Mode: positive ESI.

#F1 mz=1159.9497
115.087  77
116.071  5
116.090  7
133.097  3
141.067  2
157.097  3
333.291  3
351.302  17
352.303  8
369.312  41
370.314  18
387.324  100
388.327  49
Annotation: Small ions: 116.071 C5H10NO2+, 115.087 C5H11N2O+. No confident formula. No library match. RT = 537 s

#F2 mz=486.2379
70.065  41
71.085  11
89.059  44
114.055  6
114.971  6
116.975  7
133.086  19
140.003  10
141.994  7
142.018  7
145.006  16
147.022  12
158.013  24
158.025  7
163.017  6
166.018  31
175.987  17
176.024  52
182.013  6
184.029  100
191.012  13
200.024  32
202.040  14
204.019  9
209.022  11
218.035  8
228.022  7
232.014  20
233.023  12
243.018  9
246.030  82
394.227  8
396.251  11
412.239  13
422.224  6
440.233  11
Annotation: Mass differences fit CH2O2 to 440.233. Small ions: 114.055 C5H8NO2+, 89.059 C4H9O2+, 71.085 C5H11+, 70.065 C4H8N+. Commonly read as 89.059 (polyethylene glycol unit), 70.065 (proline immonium), though other structures fit. No confident formula. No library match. RT = 537 s

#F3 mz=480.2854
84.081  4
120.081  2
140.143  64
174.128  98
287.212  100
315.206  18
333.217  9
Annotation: Likely formula C28H37N3O4 ([M+H]+, ion C28H38N3O4+). Confidence 0.85. RT = 553 s.
Assigned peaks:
  333.217 C19H29N2O3+
  315.206 C19H27N2O2+
  287.212 C18H27N2O+
  174.128 C12H16N+
  140.143 C9H18N+

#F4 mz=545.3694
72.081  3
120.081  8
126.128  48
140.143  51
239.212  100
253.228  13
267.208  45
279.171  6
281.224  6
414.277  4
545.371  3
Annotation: Small ions: 140.143 C9H18N+, 126.128 C8H16N+, 120.081 C8H10N+. No confident formula. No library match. RT = 548 s

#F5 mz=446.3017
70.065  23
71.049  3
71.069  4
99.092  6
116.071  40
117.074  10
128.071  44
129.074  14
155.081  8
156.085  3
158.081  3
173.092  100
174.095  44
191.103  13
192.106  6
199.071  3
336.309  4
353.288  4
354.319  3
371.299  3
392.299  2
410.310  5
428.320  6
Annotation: Tentative composition C25H40N3O4+. Confidence 0.58. RT = 551 s.
Assigned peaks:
  191.103 C7H15N2O4+
  173.092 C7H13N2O3+
  155.081 C7H11N2O2+
  128.071 C6H10NO2+
  116.071 C5H10NO2+
  99.092 C5H11N2+
  70.065 C4H8N+

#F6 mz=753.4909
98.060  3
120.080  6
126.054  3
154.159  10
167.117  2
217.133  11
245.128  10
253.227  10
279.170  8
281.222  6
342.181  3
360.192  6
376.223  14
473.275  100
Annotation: Small ions: 154.159 C10H20N+, 120.080 C8H10N+. Ranked ion formulas (unconfirmed): C40H69N2O11+ (score 0.20, explains 94%). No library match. RT = 546 s

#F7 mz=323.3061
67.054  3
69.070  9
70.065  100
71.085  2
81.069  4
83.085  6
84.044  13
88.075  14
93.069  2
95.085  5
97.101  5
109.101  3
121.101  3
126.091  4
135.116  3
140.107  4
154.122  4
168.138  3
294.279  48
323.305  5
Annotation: Tentative composition C20H39N2O+. Another ion of the same compound would help confirm this. Confidence 0.68. RT = 540 s.
Assigned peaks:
  323.305 precursor
  294.279 C19H36NO+
  154.122 C9H16NO+
  140.107 C8H14NO+
  126.091 C7H12NO+
  97.101 C7H13+
  95.085 C7H11+
  88.075 C4H10NO+
  84.044 C4H6NO+
  83.085 C6H11+
  81.069 C6H9+
  70.065 C4H8N+
  69.070 C5H9+

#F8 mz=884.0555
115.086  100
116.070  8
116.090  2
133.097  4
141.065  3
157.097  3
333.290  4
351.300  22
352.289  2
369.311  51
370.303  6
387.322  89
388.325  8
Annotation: Small ions: 116.070 C5H10NO2+, 115.086 C5H11N2O+. No confident formula. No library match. RT = 536 s

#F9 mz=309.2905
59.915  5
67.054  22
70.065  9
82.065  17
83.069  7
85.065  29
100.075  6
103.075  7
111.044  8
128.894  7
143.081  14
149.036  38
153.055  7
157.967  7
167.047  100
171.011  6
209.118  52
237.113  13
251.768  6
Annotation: The ion is C19H37N2O+. This scan alone may not settle the call. Some main peaks are unassigned, so the spectrum may be mixed. RT = 539 s

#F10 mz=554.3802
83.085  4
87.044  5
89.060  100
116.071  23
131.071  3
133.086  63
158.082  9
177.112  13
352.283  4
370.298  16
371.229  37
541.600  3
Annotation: Small ions: 158.082 C7H12NO3+, 133.086 C6H13O3+, 116.071 C5H10NO2+, 89.060 C4H9O2+. Commonly read as 133.086 (polyethylene glycol unit), 89.060 (polyethylene glycol unit), though other structures fit. Ranked ion formulas (unconfirmed): C29H52N3O7+ (score 0.31, explains 96%). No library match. RT = 549 s

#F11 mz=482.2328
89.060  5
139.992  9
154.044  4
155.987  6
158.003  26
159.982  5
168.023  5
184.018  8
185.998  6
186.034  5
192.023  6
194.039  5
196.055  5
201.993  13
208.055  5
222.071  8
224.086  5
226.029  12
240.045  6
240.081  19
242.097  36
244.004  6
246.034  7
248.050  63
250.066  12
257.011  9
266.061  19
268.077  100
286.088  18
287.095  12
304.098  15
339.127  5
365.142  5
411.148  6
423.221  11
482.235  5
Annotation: Small ions: 89.060 C4H9O2+. Ranked ion formulas (unconfirmed): C23H36N3O6S+ (score 0.08, explains 95%). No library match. RT = 540 s

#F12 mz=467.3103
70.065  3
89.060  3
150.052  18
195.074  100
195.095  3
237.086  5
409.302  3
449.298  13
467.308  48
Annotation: Likely formula C23H44N2O6 ([M+Na]+, ion C23H44N2NaO6+). Class: Carboxylic acids and derivatives. Confidence 0.73. RT = 554 s.
Assigned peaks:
  467.308 precursor
  449.298 C23H42N2NaO5+
  195.074 C7H12N2NaO3+
  150.052 C6H9NNaO2+

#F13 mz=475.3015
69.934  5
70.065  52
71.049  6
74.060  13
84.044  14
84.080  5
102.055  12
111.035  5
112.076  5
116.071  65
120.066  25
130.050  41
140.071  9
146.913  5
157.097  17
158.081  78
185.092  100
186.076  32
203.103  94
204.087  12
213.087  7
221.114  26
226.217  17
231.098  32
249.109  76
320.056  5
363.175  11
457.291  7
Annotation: Tentative composition C23H43N2O8+. Confidence 0.85. RT = 542 s.
Assigned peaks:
  457.291 C23H41N2O7+
  363.175 C15H27N2O8+
  249.109 C9H17N2O6+
  231.098 C9H15N2O5+
  226.217 C14H28NO+
  213.087 C9H13N2O4+
  204.087 C8H14NO5+
  203.103 C8H15N2O4+
  186.076 C8H12NO4+
  185.092 C8H13N2O3+
  158.081 C7H12NO3+
  157.097 C7H13N2O2+
  140.071 C7H10NO2+
  130.050 C5H8NO3+
  120.066 C4H10NO3+
  116.071 C5H10NO2+
  112.076 C6H10NO+
  102.055 C4H8NO2+
  84.080 C5H10N+
  84.044 C4H6NO+
  74.060 C3H8NO+
  71.049 C4H7O+
  70.065 C4H8N+

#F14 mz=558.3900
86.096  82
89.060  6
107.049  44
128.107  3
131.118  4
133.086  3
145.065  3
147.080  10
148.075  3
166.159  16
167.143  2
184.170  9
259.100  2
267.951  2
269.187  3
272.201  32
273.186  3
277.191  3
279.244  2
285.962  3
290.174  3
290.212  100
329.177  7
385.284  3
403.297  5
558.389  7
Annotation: Small ions: 166.159 C11H20N+, 107.049 C7H7O+, 89.060 C4H9O2+, 86.096 C5H12N+. Commonly read as 86.096 (leucine or isoleucine immonium), though other structures fit. No confident formula. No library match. RT = 552 s

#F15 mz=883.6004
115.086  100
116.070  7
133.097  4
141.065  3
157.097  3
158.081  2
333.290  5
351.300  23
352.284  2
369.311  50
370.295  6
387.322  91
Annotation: Small ions: 116.070 C5H10NO2+, 115.086 C5H11N2O+. No confident formula. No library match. RT = 537 s

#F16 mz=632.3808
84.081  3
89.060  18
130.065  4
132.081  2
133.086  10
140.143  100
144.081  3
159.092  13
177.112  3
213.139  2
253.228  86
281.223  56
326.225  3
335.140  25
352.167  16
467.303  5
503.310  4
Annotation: Small ions: 159.092 C10H11N2+, 140.143 C9H18N+, 133.086 C6H13O3+, 89.060 C4H9O2+. Commonly read as 89.060 (polyethylene glycol unit), though other structures fit. No confident formula. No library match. RT = 555 s

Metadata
Sample origin: Burkholderia
MS platform: Orbitrap ID-X
Sample metadata: extract: butanol; medium: M20; method: Orbitrap ID-X LC-MS/MS
Project: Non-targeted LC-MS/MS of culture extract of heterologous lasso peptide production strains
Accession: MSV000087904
